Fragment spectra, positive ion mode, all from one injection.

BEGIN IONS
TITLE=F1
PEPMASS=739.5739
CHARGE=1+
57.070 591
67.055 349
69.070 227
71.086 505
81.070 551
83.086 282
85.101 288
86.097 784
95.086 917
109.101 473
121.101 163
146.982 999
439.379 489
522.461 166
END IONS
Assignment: By mass alone: 121.101 C9H13+, 109.101 C8H13+, 95.086 C7H11+, 86.097 C5H12N+, 85.101 C6H13+, 83.086 C6H11+, 81.070 C6H9+, 71.086 C5H11+, 69.070 C5H9+, 67.055 C5H7+. Retention 6.6 min.

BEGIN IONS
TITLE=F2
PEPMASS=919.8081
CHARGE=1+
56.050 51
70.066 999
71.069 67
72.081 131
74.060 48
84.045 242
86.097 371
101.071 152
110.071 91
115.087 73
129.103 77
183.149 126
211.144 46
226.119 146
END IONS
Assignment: By mass alone: 129.103 C6H13N2O+, 115.087 C5H11N2O+, 110.071 C5H8N3+, 101.071 C4H9N2O+, 86.097 C5H12N+, 84.045 C4H6NO+, 72.081 C4H10N+, 70.066 C4H8N+. Possible markers: 86.097 (leucine or isoleucine immonium), 84.045 (glutamate or glutamine fragment), 70.066 (proline immonium). Retention 4.4 min.

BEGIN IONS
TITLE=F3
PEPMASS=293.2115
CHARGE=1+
67.055 146 C5H7+
79.055 194 C6H7+
80.948 269
81.070 274 C6H9+
90.977 999
91.054 135 C7H7+
93.070 159 C7H9+
95.086 178 C7H11+
105.070 140 C8H9+
119.086 259 C9H11+
158.964 430
159.117 156 C12H15+
275.201 334 C18H27O2+
293.210 135 precursor
END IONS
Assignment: The ion is C18H29O3+. Retention 4.5 min.

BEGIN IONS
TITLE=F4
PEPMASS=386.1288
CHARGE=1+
74.097 74 C4H12N+
91.890 86
91.893 203
156.012 80 C6H6NO2S+
215.092 70 C11H11N4O+
229.109 533 C12H13N4O+
230.116 207 C12H14N4O+•
231.124 223 C12H15N4O+
232.126 74
244.232 66
265.165 65
298.801 68
328.289 68
386.128 999 precursor
END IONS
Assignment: Tentative composition C18H20N5O3S+. Retention 4.4 min.

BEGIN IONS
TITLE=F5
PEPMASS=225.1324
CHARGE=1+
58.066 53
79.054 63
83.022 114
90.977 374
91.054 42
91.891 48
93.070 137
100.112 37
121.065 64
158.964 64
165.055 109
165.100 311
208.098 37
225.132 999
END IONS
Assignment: By mass alone: 121.065 C8H9O+, 100.112 C6H14N+, 93.070 C7H9+, 91.054 C7H7+, 79.054 C6H7+, 58.066 C3H8N+. Retention 2.4 min.

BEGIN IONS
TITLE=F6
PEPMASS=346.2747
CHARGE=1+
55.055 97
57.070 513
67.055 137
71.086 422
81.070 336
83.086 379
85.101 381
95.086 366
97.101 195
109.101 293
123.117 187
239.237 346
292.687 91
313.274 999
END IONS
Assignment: By mass alone: 123.117 C9H15+, 109.101 C8H13+, 97.101 C7H13+, 95.086 C7H11+, 85.101 C6H13+, 83.086 C6H11+, 81.070 C6H9+, 71.086 C5H11+, 67.055 C5H7+. Retention 6.3 min.

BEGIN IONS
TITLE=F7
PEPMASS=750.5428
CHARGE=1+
67.055 214 C5H7+
79.055 119 C6H7+
81.070 233 C6H9+
86.097 114 C5H12N+
91.054 185 C7H7+
93.070 150 C7H9+
95.086 165 C7H11+
107.086 111 C8H11+
119.086 104 C9H11+
120.966 103
121.101 91 C9H13+
184.073 999 C5H15NO4P+
185.077 128
361.275 133 C23H37O3+
END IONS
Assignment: The ion is C43H77NO7P+. Class: Glycerophospholipids. This scan alone may not settle the call. Retention 6.9 min.

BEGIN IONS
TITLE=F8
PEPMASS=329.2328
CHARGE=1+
71.086 193 C5H11+
81.070 177 C6H9+
83.086 165 C6H11+
85.029 999 C4H5O2+
93.070 181 C7H9+
95.086 158 C7H11+
109.101 247 C8H13+
121.101 205 C9H13+
139.112 276 C9H15O+
157.123 414 C9H17O2+
167.143 166 C11H19O+
269.175 155 C15H25O4+
293.211 386 C18H29O3+
295.227 240
END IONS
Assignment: Likely formula C18H32O5 ([M+H]+, ion C18H33O5+). Retention 3.9 min.

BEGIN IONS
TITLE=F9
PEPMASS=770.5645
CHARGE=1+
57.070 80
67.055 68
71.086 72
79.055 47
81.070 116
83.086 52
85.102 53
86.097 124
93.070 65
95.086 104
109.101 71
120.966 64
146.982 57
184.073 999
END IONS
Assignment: By mass alone: 109.101 C8H13+, 95.086 C7H11+, 93.070 C7H9+, 86.097 C5H12N+, 85.102 C6H13+, 83.086 C6H11+, 81.070 C6H9+, 71.086 C5H11+, 67.055 C5H7+, 57.070 C4H9+. Retention 6.5 min.

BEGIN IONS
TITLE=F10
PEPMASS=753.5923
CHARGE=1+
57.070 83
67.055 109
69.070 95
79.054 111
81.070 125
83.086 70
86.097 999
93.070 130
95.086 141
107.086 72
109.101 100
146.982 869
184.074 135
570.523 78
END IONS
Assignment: By mass alone: 109.101 C8H13+, 107.086 C8H11+, 95.086 C7H11+, 93.070 C7H9+, 86.097 C5H12N+, 83.086 C6H11+, 81.070 C6H9+, 79.054 C6H7+, 69.070 C5H9+, 67.055 C5H7+, 57.070 C4H9+. Retention 6.5 min.

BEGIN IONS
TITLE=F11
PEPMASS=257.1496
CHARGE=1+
69.034 110 C4H5O+
83.061 76 C4H7N2+
84.045 57 C4H6NO+
89.060 57 C4H9O2+
91.891 53
104.107 293 C5H14NO+
111.081 999 C7H11O+
112.084 64
124.076 57 C7H10NO+
129.066 498 C5H9N2O2+
130.050 78 C5H8NO3+
140.068 91
147.077 96 C5H11N2O3+
223.097 59
END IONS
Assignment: Likely formula C12H20N2O4 ([M+H]+, ion C12H21N2O4+). Retention 2.4 min.
Ranked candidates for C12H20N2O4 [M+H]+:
N(2)-[(2E)-3-methylhex-2-enoyl]-glutamine, CCCC(C)=CC(=O)NC(CCC(N)=O)C(=O)O 30%
something else 70%

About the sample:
Organism: Homo sapiens
Instrument: Q Exactive
Material: human milk
